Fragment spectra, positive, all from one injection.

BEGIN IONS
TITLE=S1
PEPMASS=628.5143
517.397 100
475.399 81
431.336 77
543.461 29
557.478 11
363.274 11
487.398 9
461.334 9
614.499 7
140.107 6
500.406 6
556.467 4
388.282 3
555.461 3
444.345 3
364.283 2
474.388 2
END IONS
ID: Ranked ion formulas (unconfirmed): C36H70NO7+ (score 0.58, explains 96%). Assuming C36H70NO7+: fragments: 614.499 C35H68NO7+, 557.478 C33H65O6+, 543.461 C32H63O6+, 487.398 C28H55O6+, 475.399 C27H55O6+, 431.336 C24H47O6+, 363.274 C19H39O6+, 140.107 C8H14NO+. Elutes at 35.0 min.

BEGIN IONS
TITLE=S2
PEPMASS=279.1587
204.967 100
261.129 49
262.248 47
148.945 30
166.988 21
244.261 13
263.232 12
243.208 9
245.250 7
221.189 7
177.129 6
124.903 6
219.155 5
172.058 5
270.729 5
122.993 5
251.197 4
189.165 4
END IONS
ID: Ion formula C16H23O4+; adduct and structure open. This scan alone may not settle the call. Some main peaks are unassigned, so the spectrum may be mixed. Elutes at 35.6 min.

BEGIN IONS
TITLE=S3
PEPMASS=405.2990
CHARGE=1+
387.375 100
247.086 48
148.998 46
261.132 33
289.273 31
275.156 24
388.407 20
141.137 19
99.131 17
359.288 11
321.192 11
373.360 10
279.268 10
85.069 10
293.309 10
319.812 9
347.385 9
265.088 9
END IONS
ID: Best ion formula, uncertain: C25H41O4+. This scan alone may not settle the call. Some main peaks are unassigned, so the spectrum may be mixed. Elutes at 36.5 min.

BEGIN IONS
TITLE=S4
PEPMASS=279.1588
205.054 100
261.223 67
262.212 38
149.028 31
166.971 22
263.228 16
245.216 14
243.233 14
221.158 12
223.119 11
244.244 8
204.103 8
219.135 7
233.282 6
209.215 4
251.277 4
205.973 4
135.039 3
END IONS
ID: Ion formula C16H23O4+; adduct and structure open. This scan alone may not settle the call. Some main peaks are unassigned, so the spectrum may be mixed. Elutes at 36.6 min.

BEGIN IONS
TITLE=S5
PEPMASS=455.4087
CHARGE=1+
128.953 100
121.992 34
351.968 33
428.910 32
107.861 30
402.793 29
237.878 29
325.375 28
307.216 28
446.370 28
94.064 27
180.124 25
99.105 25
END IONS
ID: Best ion formula, uncertain: C28H55O4+. This scan alone may not settle the call. Elutes at 36.2 min.

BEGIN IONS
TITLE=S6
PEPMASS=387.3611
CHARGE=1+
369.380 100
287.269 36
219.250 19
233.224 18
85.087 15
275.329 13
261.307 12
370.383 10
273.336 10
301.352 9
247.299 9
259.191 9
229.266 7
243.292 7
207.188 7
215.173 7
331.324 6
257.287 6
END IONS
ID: Ion formula C27H47O+; adduct and structure open. This scan alone may not settle the call. Some main peaks are unassigned, so the spectrum may be mixed. Elutes at 35.6 min.

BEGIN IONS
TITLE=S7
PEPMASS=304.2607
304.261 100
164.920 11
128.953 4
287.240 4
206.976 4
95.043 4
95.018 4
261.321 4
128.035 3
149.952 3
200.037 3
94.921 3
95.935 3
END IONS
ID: Ion formula C18H35NNaO+; adduct and structure open. This ion alone may not settle the call. Elutes at 36.0 min.

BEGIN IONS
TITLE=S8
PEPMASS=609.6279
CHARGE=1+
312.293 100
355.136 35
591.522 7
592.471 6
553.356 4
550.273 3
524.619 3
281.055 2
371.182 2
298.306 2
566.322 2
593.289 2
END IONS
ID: Likely siloxane background ion. This scan alone may not settle the call. Elutes at 35.3 min.

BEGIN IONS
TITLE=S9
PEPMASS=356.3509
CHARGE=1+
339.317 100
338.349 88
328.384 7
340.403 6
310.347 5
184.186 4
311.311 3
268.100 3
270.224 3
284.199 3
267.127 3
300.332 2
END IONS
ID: Best ion formula, uncertain: C22H46NO2+. Elutes at 35.7 min.

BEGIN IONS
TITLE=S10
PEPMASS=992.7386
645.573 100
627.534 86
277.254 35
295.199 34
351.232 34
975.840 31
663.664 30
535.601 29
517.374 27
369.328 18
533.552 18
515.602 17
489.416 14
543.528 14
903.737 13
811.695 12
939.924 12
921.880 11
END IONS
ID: Best ion formula, uncertain: C57H102NO12+. This scan alone may not settle the call. Elutes at 36.5 min.

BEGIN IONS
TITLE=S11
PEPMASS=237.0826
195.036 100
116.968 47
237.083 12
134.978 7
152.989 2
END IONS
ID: Likely calcium adduct ion: CaC8H21O3S+. Elutes at 36.7 min.

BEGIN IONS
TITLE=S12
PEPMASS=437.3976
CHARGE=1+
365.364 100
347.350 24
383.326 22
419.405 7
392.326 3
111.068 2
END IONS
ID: Best ion formula, uncertain: C28H53O3+. This scan alone may not settle the call. Some main peaks are unassigned, so the spectrum may be mixed. Elutes at 36.2 min.

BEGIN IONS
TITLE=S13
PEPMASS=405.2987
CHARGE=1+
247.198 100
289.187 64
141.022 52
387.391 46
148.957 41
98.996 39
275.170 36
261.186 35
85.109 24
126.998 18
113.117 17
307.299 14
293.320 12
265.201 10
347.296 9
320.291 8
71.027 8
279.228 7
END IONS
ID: Best ion formula, uncertain: C25H41O4+. This scan alone may not settle the call. Some main peaks are unassigned, so the spectrum may be mixed. Elutes at 35.4 min.

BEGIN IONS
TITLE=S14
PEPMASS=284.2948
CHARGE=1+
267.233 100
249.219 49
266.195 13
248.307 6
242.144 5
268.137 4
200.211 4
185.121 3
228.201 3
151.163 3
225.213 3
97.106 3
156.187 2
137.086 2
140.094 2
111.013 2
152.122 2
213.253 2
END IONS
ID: Best ion formula, uncertain: C18H38NO+. Elutes at 35.5 min.

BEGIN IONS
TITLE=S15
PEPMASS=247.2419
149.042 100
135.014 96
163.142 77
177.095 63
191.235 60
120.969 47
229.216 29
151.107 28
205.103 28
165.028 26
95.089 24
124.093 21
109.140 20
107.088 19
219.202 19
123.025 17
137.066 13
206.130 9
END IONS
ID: Best ion formula, uncertain: C18H31+. This scan alone may not settle the call. Some main peaks are unassigned, so the spectrum may be mixed. Elutes at 36.0 min.

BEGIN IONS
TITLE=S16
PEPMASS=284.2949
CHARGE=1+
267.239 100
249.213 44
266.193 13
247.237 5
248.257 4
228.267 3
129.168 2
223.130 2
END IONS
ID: Best ion formula, uncertain: C18H38NO+. This scan alone may not settle the call. Elutes at 36.5 min.

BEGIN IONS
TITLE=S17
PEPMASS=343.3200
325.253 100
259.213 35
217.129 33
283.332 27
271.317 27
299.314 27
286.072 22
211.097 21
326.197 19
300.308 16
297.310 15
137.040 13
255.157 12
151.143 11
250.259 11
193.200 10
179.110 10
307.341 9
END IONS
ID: Best ion formula, uncertain: C21H43O3+. Elutes at 36.4 min.

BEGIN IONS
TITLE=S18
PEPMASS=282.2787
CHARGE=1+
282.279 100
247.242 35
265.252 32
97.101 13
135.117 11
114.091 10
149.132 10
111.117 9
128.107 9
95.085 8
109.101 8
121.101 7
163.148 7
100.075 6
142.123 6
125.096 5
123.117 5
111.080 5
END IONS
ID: A weak lead: FA 18:1 amide, C18H35NO, [M+H]+. Elutes at 36.1 min.
Peaks: m/z 282.279 precursor; m/z 265.252 C18H33O+ (NH3 lost); m/z 247.242 C18H31+ (H2O + NH3 lost); m/z 149.132 C11H17+; m/z 142.123 C8H16NO+; m/z 135.117 C10H15+; m/z 128.107 C7H14NO+; m/z 125.096 C8H13O+; m/z 123.117 C9H15+; m/z 121.101 C9H13+; m/z 114.091 C6H12NO+; m/z 111.117 C8H15+; m/z 111.080 C7H11O+; m/z 109.101 C8H13+; m/z 100.075 C5H10NO+; m/z 97.101 C7H13+; m/z 95.085 C7H11+

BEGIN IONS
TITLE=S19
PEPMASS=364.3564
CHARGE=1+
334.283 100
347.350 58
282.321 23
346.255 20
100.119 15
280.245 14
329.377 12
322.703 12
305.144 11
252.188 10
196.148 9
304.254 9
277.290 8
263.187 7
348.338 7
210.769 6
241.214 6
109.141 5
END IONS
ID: Best ion formula, uncertain: C24H46NO+. This scan alone may not settle the call. Elutes at 35.9 min.

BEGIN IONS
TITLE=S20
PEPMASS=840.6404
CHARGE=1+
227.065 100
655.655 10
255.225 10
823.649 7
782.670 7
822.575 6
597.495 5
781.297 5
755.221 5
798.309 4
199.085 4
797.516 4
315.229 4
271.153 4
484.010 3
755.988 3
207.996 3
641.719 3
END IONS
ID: Best ion formula, uncertain: C44H90NO13+. This scan alone may not settle the call. Elutes at 35.7 min.

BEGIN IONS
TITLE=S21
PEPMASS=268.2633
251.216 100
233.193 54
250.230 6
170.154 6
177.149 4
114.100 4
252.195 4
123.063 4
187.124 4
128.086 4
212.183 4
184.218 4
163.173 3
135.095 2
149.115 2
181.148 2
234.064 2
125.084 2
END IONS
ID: Best ion formula, uncertain: C17H34NO+. This scan alone may not settle the call. Some main peaks are unassigned, so the spectrum may be mixed. Elutes at 35.8 min.

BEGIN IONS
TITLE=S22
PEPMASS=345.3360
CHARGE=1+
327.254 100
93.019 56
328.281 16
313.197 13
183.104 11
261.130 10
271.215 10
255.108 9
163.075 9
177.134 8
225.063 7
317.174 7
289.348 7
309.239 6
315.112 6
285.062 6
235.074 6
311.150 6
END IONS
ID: Best ion formula, uncertain: C21H45O3+. This scan alone may not settle the call. Some main peaks are unassigned, so the spectrum may be mixed. Elutes at 36.1 min.

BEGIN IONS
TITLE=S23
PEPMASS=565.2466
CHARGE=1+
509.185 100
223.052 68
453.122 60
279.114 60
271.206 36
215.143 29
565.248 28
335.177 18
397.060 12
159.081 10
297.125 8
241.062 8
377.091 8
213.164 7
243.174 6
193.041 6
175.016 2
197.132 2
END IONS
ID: Best ion formula, uncertain: C29H43O7P2+. Elutes at 36.8 min.
Peaks: m/z 565.248 precursor; m/z 509.185 C25H35O7P2+ (C4H8 lost); m/z 453.122 C21H27O7P2+; m/z 397.060 C17H19O7P2+; m/z 377.091 C15H23O7P2+; m/z 335.177 C19H28O3P+; m/z 297.125 C15H22O4P+; m/z 279.114 C15H20O3P+; m/z 271.206 C19H27O+; m/z 243.174 C17H23O+; m/z 241.062 C11H14O4P+; m/z 223.052 C11H12O3P+; m/z 215.143 C15H19O+; m/z 213.164 C16H21+; m/z 159.081 C11H11O+

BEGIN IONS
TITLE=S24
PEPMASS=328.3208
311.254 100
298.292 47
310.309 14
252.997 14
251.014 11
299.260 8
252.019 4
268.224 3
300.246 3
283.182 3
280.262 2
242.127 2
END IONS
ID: Best ion formula, uncertain: C20H42NO2+. Some main peaks are unassigned, so the spectrum may be mixed. Elutes at 35.8 min.

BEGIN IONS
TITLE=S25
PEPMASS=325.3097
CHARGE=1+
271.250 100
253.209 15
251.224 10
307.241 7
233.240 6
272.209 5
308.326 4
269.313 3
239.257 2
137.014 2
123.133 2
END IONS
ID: Ion formula C21H41O2+; adduct and structure open. This scan alone may not settle the call. Elutes at 36.0 min.

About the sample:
Sample origin: Homo sapiens
MS platform: LTQ Orbitrap Velos
This injection: treatment: mock infection; time: 18 hours; method: lipidomics, positive mode; material: Calu-3 2B4 cells
Study: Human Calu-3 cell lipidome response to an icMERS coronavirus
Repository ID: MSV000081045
